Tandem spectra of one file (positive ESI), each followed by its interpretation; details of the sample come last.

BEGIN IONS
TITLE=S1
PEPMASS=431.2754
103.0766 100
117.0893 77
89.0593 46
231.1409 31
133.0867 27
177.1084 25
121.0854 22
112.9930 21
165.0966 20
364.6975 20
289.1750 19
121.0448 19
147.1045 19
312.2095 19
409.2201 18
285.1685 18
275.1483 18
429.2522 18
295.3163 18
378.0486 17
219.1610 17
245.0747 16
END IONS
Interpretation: Low-mass fragments fit 121.0854 C5H13O3+, 89.0593 C4H9O2+. Possible markers: 89.0593 (polyethylene glycol unit). RT = 4.6 min

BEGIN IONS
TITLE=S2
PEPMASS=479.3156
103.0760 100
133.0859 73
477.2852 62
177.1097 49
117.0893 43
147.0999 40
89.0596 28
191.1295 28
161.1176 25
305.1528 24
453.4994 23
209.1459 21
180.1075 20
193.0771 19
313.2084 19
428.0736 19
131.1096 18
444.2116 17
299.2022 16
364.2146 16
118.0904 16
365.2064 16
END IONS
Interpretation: Low-mass fragments fit 89.0596 C4H9O2+. Possible markers: 89.0596 (polyethylene glycol unit). RT = 4.5 min

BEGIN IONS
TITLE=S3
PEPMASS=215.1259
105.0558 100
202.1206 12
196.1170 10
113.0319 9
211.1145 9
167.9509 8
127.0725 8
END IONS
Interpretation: Candidate ion formulas, none certain: C11H19O4+ (score 0.10, explains 48%). RT = 4.7 min

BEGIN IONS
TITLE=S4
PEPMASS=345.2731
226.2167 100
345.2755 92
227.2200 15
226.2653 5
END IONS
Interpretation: C18H37N2O4+; most likely C18H36N2O4 as [M+H]+. No structure assigned. A better scan would help confirm this. (p = 0.76). RT = 4.6 min.
Candidates for C18H36N2O4 [M+H]+, with the chance of each: CCCCCCCCCCCC(=O)NCCN(CCO)CC(=O)O, p=0.35; CCCCCCCCCCCC(=O)N(CCO)CCNCC(=O)O, p=0.03; none of these, p=0.62
Peak assignments: 226.2167 = C14H28NO+; 345.2755 = C18H37N2O4+ precursor

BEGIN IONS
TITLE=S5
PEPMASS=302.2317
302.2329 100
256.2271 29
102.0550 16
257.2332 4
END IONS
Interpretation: [M+H]+ of C16H31NO4; a weak lead is 2-[carboxymethyl(dodecyl)amino]acetic acid, CCCCCCCCCCCCN(CC(=O)O)CC(=O)O or something close to it. Class: Carboxylic acids and derivatives. (p = 0.62). RT = 4.6 min.
Candidates for C16H31NO4 [M+H]+, with the chance of each: 2-[carboxymethyl(dodecyl)amino]acetic acid, CCCCCCCCCCCCN(CC(=O)O)CC(=O)O, p=0.62; none of these, p=0.38
Peak assignments: 102.0550 = C4H8NO2+; 256.2271 = C15H30NO2+ (loss of CH2O2); 302.2329 = C16H32NO4+ precursor

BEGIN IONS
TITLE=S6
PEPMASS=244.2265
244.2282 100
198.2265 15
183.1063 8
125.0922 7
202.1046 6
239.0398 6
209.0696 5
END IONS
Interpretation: Ion formula probably C14H30NO2+. A better scan would help confirm this. RT = 4.7 min

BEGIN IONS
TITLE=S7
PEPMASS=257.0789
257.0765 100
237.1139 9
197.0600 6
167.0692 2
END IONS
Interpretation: Ion formula probably C13H14NaO4+. This ion alone may not settle the call. RT = 4.8 min

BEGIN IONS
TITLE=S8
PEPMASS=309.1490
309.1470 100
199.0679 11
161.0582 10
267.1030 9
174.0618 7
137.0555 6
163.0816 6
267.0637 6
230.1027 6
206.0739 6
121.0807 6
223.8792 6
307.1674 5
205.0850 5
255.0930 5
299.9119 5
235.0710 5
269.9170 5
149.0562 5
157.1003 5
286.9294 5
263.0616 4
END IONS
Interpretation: Ion formula probably C20H21O3+. A better scan would help confirm this. RT = 4.8 min

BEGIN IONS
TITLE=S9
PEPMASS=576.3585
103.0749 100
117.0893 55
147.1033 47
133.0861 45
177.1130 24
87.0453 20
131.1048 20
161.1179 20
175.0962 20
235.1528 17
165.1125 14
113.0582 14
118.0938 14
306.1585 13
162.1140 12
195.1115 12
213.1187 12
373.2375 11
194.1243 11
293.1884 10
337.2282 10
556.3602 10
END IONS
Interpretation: C25H54NO13+; most likely C25H50O13 as [M+NH4]+. No structure assigned. A better scan would help confirm this. (p = 0.81). RT = 4.7 min.
Candidates, with the chance of each: COCCOCCOCCOCCOCCOCCOCCOCCOCCOCCOCCOC(C)=O as [M+NH4]+, p=0.19; COCCOCCOCCOCCOCCOCCOCCOCCOCCOCCOCCC(=O)OC as [M+NH4]+, p=0.11; COCCOCCOCCOCCOCCOCCOCCOCCOCCOCCOCCOCCON as [M+H]+, p=0.09; COCCOCCOCCOCCOCCOCCOCCOCCOCCOCCOCCOCC=O as [M+NH4]+, p=0.08; none of these, p=0.53
Peak assignments: 87.0453 = C4H7O2+; 103.0749 = C5H11O2+; 113.0582 = C6H9O2+; 117.0893 = C6H13O2+; 133.0861 = C6H13O3+; 147.1033 = C7H15O3+; 161.1179 = C8H17O3+; 162.1140 = C7H16NO3+; 165.1125 = C7H17O4+; 175.0962 = C8H15O4+; 177.1130 = C8H17O4+; 235.1528 = C11H23O5+; 293.1884 = C21H25O+; 306.1585 = C13H24NO7+

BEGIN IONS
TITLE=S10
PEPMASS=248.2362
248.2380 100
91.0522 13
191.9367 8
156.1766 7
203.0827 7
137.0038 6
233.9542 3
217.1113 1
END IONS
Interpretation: The ion is C17H30N+. A better scan would help confirm this. RT = 4.4 min

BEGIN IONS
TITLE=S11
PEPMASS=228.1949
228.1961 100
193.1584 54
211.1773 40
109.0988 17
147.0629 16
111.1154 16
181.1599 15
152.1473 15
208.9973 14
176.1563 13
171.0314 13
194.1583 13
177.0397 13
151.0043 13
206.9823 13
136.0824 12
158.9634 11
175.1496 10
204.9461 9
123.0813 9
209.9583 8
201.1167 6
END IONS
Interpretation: Ion formula probably C13H26NO2+. RT = 4.5 min

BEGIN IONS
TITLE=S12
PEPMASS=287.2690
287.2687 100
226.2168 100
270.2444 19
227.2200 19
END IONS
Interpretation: C16H35N2O2+; most likely C16H34N2O2 as [M+H]+. No structure assigned. A better scan would help confirm this. (p = 0.92). RT = 4.5 min.
Candidates for C16H34N2O2 [M+H]+, with the chance of each: N-[2-(2-hydroxyethylamino)ethyl]dodecanamide, CCCCCCCCCCCC(=O)NCCNCCO, p=0.35; none of these, p=0.65
Peak assignments: 226.2168 = C14H28NO+ (loss of C2H7NO); 270.2444 = C16H32NO2+ (loss of NH3); 287.2687 = C16H35N2O2+ precursor

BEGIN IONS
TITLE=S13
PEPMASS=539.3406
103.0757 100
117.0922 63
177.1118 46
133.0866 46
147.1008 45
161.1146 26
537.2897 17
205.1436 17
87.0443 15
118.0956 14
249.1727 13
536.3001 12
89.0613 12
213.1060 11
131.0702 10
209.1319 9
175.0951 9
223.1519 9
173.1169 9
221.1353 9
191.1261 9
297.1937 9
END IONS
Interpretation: Low-mass fragments fit 89.0613 C4H9O2+, 87.0443 C4H7O2+. RT = 4.9 min

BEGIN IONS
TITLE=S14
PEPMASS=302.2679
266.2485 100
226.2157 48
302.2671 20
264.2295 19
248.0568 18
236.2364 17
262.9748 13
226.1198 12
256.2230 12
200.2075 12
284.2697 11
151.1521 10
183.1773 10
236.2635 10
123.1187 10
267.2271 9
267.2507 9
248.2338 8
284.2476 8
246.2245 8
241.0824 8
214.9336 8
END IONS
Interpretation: C17H36NO3+; most likely C17H35NO3 as [M+H]+. No structure assigned. A better scan would help confirm this. (p = 0.73). RT = 4.6 min.
Peak assignments: 123.1187 = C9H15+; 226.2157 = C14H28NO+ (loss of C3H8O2); 236.2364 = C16H30N+ (loss of CH6O3); 266.2485 = C17H32NO+ (loss of 2 H2O); 302.2671 = C17H36NO3+ precursor

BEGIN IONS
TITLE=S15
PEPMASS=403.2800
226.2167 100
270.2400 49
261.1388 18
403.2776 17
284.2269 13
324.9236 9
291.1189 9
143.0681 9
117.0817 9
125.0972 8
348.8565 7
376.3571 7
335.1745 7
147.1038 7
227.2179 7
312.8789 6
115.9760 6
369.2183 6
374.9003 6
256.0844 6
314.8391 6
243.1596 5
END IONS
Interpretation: C20H39N2O6+; most likely C20H38N2O6 as [M+H]+. No structure assigned. A better scan would help confirm this. (p = 0.81). RT = 4.5 min.
Candidates for C20H38N2O6 [M+H]+, with the chance of each: CCCCCCCCCCCC(=O)N(CCO)CCN(CC(=O)O)CC(=O)O, p=0.23; CCCCCCCCCCCC(=O)NCCN(CCOCC(=O)O)CC(=O)O, p=0.06; none of these, p=0.71
Peak assignments: 125.0972 = C8H13O+; 226.2167 = C14H28NO+; 243.1596 = C13H23O4+; 270.2400 = C16H32NO2+; 403.2776 = C20H39N2O6+ precursor

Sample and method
Source: Homo sapiens
Instrument: maXis
Sample metadata: method: C18 reverse phase, ESI positive, maXis; extract: ethanol-water 1:1; material: facial skin swab; clinical group: healthy
Dataset: Shiseido skin samples
